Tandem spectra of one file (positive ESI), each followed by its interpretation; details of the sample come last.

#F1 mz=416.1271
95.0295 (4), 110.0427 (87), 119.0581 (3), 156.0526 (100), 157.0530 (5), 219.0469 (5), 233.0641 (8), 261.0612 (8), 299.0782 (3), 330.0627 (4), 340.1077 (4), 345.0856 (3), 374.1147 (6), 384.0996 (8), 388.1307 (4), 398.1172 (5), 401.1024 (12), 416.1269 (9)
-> Ranked ion formulas (unconfirmed): C18H21F3N3O3S+ 0.86. The first would be C18H20F3N3O3S as [M+H]+. Assuming C18H21F3N3O3S+: fragments: 384.0996 C17H17F3N3O2S+, 374.1147 C16H19F3N3O2S+, 340.1077 C16H17F3N3S+, 219.0469 C12H11O2S+, 110.0427 C3H9FNS+. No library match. Observed at 282 s.

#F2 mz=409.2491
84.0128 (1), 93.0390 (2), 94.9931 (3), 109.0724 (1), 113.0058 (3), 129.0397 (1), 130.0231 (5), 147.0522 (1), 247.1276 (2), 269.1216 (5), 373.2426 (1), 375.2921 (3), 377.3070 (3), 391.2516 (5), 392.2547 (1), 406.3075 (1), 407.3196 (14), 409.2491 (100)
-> Ion formula probably C25H33N2O3+. A better scan would help confirm this. Observed at 261 s.

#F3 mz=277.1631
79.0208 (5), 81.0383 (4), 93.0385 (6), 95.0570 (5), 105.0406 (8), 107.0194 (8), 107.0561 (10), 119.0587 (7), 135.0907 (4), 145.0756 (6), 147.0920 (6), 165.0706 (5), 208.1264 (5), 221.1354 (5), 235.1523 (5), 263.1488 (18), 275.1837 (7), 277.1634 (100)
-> Mass differences fit C2H2O to 235.1523. Formula: undetermined. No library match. Observed at 260 s.

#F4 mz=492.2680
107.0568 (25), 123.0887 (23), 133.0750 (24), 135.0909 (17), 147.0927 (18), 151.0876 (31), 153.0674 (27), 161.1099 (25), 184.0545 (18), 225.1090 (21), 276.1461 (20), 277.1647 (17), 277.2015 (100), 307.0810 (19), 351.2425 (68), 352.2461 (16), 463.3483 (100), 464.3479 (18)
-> Low-mass fragments fit 135.0909 C8H11N2+. Formula: undetermined. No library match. Observed at 260 s.

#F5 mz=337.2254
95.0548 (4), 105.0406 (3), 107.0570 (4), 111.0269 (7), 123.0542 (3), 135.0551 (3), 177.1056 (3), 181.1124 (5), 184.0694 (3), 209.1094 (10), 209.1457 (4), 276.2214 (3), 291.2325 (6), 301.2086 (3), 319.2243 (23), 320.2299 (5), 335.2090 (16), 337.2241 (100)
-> Formula: undetermined. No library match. Observed at 268 s.

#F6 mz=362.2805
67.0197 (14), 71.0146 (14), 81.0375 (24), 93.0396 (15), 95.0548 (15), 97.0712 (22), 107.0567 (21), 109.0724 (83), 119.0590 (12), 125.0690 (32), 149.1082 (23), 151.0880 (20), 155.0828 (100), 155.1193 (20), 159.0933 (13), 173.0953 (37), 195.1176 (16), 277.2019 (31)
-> Formula: undetermined. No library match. Observed at 256 s.

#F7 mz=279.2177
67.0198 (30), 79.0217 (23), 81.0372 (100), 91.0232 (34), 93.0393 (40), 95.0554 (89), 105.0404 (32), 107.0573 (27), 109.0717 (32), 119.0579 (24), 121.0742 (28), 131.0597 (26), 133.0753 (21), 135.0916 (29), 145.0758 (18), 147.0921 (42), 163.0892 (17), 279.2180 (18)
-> Low-mass fragments fit 147.0921 C9H11N2+, 135.0916 C8H11N2+, 133.0753 C8H9N2+. Formula: undetermined. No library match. Observed at 268 s.

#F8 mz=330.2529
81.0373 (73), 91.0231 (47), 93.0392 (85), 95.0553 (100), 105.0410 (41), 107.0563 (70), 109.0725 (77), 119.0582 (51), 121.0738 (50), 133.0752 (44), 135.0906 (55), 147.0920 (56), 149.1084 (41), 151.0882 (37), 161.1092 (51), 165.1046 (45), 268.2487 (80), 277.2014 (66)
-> Low-mass fragments fit 147.0920 C9H11N2+, 133.0752 C8H9N2+. Formula: undetermined. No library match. Observed at 278 s.

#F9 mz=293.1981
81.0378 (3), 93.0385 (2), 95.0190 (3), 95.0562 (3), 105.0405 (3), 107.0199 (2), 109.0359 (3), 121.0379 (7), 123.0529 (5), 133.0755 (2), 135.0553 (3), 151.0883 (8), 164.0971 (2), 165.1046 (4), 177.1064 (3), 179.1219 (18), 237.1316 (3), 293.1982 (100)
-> Low-mass fragments fit 133.0755 C8H9N2+. Formula: undetermined. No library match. Observed at 286 s.

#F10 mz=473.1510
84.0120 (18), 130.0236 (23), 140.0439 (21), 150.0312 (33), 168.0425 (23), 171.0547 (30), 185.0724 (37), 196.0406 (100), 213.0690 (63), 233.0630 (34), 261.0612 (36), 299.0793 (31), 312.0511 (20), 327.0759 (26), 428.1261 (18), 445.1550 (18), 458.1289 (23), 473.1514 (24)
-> Reads as calcium adduct ion (CaC18H31N3O7S+). (p = 0.51). Observed at 247 s.

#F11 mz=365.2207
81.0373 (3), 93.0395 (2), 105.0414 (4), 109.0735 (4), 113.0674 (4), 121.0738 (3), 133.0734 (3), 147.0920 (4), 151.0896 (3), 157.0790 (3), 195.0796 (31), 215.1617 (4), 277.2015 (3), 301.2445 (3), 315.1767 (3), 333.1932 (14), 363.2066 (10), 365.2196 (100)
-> Mass differences fit CH4O to 333.1932. Low-mass fragments fit 147.0920 C9H11N2+. Formula: undetermined. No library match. Observed at 283 s.

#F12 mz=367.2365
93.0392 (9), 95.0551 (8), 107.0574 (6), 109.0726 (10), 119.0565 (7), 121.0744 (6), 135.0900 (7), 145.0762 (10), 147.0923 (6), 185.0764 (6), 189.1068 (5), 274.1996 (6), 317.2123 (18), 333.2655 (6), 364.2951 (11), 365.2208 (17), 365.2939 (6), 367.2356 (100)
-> Low-mass fragments fit 145.0762 C9H9N2+. Formula: undetermined. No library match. Observed at 258 s.

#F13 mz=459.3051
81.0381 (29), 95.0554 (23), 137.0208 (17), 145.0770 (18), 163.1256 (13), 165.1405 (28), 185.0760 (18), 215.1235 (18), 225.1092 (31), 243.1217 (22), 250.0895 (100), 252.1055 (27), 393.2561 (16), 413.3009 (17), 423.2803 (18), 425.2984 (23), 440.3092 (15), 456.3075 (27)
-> Formula: undetermined. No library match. Observed at 268 s.

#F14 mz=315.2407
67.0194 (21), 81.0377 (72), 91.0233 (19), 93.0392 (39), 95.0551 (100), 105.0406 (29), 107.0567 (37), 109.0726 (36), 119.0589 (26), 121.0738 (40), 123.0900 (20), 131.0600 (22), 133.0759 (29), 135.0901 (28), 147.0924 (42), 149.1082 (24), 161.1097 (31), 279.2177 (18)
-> Mass differences fit 2 H2O to 279.2177. Formula: undetermined. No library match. Observed at 269 s.

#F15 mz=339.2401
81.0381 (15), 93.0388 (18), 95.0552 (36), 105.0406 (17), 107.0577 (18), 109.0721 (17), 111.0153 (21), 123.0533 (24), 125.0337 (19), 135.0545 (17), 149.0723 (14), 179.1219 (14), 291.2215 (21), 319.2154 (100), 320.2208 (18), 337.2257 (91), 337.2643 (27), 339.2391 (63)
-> Low-mass fragments fit 125.0337 C5H5N2O2+. Formula: undetermined. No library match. Observed at 290 s.

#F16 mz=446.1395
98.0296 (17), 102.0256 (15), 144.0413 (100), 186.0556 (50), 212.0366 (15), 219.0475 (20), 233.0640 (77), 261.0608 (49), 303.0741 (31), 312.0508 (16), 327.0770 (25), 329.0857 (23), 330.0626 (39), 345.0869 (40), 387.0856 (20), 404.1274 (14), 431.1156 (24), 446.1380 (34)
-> Mass differences fit C2H2O to 404.1274. Formula: undetermined. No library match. Observed at 264 s.

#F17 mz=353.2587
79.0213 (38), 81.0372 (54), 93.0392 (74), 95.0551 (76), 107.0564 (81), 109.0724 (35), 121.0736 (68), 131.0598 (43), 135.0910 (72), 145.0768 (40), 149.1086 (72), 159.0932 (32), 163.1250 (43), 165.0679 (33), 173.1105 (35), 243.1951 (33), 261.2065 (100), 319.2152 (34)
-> Low-mass fragments fit 135.0910 C8H11N2+, 131.0598 C8H7N2+. Formula: undetermined. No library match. Observed at 287 s.

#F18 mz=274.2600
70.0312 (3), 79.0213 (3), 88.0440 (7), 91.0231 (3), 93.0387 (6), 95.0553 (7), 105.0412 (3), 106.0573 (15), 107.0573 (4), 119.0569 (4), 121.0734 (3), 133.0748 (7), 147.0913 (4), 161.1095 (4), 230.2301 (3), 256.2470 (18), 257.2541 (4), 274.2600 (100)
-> Formula: undetermined. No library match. Observed at 254 s.

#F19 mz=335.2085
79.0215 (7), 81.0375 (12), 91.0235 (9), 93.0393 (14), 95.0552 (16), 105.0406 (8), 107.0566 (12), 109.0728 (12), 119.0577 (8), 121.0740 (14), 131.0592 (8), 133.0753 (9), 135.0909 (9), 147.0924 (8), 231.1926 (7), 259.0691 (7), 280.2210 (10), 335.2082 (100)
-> Low-mass fragments fit 135.0909 C8H11N2+, 133.0753 C8H9N2+. Formula: undetermined. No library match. Observed at 275 s.

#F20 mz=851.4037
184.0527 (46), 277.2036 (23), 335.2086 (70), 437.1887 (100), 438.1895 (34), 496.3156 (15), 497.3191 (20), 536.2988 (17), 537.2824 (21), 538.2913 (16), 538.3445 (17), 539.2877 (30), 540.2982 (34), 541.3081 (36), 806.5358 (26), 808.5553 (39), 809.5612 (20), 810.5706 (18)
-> Ion formula probably C48H60NaO12+. A better scan would help confirm this. (p = 0.77). Observed at 275 s.
Chance of each structure for C24H30O6 [2M+Na]+: Eplerenone, COC(=O)C1CC2=CC(=O)CCC2(C)C23OC2CC2(C)C(CCC24CCC(=O)O4)C13 (30%); something else (70%)
Fragment ions: 540.2982 C37H41NaO2+•; 539.2877 C28H43O10+; 536.2988 C29H44O9+•; 496.3156 C29H45NaO5+•; 184.0527 C12H8O2+•

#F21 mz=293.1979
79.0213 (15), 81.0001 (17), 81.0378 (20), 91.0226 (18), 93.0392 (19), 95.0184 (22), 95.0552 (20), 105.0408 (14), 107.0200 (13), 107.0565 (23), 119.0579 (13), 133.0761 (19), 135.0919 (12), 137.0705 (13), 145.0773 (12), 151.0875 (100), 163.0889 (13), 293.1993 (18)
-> Low-mass fragments fit 135.0919 C8H11N2+, 133.0761 C8H9N2+. Formula: undetermined. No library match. Observed at 257 s.

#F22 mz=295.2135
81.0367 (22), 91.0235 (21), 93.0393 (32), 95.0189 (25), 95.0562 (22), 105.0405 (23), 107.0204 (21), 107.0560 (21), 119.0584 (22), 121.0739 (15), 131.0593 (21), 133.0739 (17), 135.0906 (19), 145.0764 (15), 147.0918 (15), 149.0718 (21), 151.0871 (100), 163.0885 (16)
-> Low-mass fragments fit 147.0918 C9H11N2+, 145.0764 C9H9N2+. Formula: undetermined. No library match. Observed at 259 s.

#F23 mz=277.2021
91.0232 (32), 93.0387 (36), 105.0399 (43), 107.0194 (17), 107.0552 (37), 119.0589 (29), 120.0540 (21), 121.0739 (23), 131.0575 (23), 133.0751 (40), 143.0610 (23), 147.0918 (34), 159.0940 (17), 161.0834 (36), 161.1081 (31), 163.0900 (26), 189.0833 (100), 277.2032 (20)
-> Low-mass fragments fit 147.0918 C9H11N2+. Formula: undetermined. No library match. Observed at 264 s.

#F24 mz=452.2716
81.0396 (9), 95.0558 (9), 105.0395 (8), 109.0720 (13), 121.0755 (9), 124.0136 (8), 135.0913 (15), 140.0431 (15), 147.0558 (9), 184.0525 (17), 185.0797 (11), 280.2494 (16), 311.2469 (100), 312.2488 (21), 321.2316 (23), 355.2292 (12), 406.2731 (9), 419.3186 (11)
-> Low-mass fragments fit 135.0913 C8H11N2+, 121.0755 C7H9N2+. Formula: undetermined. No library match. Observed at 282 s.

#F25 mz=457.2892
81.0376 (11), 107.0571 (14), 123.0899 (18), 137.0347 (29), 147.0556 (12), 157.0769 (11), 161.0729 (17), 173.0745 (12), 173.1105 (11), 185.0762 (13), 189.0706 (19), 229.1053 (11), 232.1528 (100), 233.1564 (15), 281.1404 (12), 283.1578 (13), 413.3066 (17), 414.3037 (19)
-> Formula: undetermined. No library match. Observed at 247 s.

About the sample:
Organism: Clitocybe Gray Group
Mass spectrometer: impact HD
Study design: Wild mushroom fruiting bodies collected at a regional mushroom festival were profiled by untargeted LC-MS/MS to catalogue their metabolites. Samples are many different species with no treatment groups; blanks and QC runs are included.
Sample: extract: methanol; material: mushroom fruiting body tissue; setting: wild collected, mushroom festival, rural
Study: Mount Pisgah Mushrooms 2019 Samples
Tags: Mushrooms, Mount Pisgah
MassIVE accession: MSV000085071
